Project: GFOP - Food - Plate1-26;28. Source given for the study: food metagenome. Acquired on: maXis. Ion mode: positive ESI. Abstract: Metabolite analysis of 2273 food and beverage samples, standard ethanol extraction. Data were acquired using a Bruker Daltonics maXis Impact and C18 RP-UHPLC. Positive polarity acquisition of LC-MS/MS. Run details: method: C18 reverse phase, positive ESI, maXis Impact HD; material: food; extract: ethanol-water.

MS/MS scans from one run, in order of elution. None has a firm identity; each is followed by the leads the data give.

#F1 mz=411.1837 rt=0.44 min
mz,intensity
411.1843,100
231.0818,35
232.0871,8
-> Best ion formula, uncertain: C16H28N4NaO7+. This ion alone may not settle the call.

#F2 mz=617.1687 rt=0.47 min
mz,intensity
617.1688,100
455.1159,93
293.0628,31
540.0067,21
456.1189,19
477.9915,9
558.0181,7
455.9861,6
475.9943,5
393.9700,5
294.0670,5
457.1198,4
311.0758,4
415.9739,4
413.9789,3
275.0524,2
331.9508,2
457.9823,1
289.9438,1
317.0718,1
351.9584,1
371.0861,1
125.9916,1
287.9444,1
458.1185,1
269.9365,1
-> Best ion formula, uncertain: C24H34NaO17+. Estimated probability 0.61.
Assigned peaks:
  293.0628: C12H14NaO7+
  455.1159: C18H24NaO12+
  617.1688: precursor

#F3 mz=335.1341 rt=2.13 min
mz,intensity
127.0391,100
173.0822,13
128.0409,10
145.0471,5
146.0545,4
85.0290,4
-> Mass differences fit C6H10O5 to 173.0822. Fragments with one fitting formula: 127.0391 C6H7O3+.

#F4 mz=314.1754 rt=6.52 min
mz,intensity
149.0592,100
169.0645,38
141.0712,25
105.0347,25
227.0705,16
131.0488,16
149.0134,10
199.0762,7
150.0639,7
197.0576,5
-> The ion is C19H24NO3+. Likely class: Benzodioxoles. A better scan would help confirm this. Estimated probability 0.98.
Assigned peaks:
  105.0347: C7H5O+
  131.0488: C9H7O+
  141.0712: C11H9+
  149.0592: C9H9O2+
  169.0645: C12H9O+
  199.0762: C13H11O2+
  227.0705: C14H11O3+ (loss of C5H13N)

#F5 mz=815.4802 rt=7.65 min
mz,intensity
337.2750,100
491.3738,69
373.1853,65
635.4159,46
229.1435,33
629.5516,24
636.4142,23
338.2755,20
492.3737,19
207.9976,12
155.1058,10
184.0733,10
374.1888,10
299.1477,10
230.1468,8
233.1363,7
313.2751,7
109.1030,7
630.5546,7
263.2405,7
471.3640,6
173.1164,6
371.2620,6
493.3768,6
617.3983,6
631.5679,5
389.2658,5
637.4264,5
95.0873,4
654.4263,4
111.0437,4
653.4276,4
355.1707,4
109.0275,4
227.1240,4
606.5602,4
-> Mass differences fit C6H12O6 to 635.4159, C12H20O10 to 491.3738.

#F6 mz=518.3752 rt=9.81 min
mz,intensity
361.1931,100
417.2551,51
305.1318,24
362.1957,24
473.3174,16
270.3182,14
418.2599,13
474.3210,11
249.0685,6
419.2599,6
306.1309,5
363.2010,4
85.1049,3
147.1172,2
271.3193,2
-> Candidate ion formulas, none certain: C31H53NO3P+, score 0.09. Mass differences fit C2H7N to 473.3174.

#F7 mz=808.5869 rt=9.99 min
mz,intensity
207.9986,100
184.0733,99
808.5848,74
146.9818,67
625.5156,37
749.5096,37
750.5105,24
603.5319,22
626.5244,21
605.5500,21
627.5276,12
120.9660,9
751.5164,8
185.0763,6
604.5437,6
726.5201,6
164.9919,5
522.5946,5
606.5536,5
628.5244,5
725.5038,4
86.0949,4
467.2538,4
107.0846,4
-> Best ion formula, uncertain: C44H84NNaO8P+. Likely class: Glycerophospholipids. Estimated probability 0.66.
Assigned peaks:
  146.9818: C2H5NaO4P+
  164.9919: C2H7NaO5P+
  207.9986: C3H8NNaO6P+
  467.2538: C23H41NaO6P+
  603.5319: C37H72NaO4+
  626.5244: C35H74NNaO4P+
  749.5096: C41H75NaO8P+ (loss of C3H9N)
  808.5848: precursor

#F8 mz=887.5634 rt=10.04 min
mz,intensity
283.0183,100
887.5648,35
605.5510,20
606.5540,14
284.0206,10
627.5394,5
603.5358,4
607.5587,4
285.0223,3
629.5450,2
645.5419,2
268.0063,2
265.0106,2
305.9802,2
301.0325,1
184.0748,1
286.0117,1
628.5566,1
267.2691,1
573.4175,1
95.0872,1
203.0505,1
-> The ion is C45H85NaO13P+.

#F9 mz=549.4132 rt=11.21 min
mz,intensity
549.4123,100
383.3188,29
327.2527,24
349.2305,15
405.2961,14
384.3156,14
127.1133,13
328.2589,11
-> The ion is C31H58NaO6+. This ion alone may not settle the call.

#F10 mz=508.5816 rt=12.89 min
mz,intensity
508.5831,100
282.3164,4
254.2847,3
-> Best ion formula, uncertain: C35H74N+. Estimated probability 0.53.
Candidates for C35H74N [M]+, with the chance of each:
  hexadecyl-dioctyl-propylazanium, CCCCCCCCCCCCCCCC[N+](CCC)(CCCCCCCC)CCCCCCCC (0.07)
  trioctyl(undecyl)azanium, CCCCCCCCCCC[N+](CCCCCCCC)(CCCCCCCC)CCCCCCCC (0.05)
  not listed (0.88)
Assigned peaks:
  254.2847: C17H36N+
  282.3164: C19H40N+
  508.5831: precursor
